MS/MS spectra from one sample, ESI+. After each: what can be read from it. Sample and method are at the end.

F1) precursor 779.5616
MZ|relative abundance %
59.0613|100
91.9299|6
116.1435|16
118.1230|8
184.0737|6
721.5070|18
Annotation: Small ions: 118.1230 C6H16NO+, 116.1435 C7H18N+, 59.0613 C2H7N2+. It comes off at 494 s.

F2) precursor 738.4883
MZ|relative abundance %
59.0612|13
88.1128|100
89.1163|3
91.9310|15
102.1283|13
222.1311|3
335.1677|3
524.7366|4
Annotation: Small ions: 102.1283 C6H16N+, 88.1128 C5H14N+, 59.0612 C2H7N2+. It comes off at 483 s.

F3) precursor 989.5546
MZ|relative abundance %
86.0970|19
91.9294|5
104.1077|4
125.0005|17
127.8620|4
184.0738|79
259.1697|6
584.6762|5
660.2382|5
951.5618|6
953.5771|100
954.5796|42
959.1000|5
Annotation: Precursor loses HCl to 953.5771. Small ions: 86.0970 C5H12N+. It comes off at 465 s.

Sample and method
Species: Homo sapiens
Mass spectrometer: Q-Exactive
Preparation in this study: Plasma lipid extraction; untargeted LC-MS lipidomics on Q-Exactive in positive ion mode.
Material: plasma
Clinical group: early-stage lung cancer
Method: positive mode LC-MS, Q-Exactive
Title: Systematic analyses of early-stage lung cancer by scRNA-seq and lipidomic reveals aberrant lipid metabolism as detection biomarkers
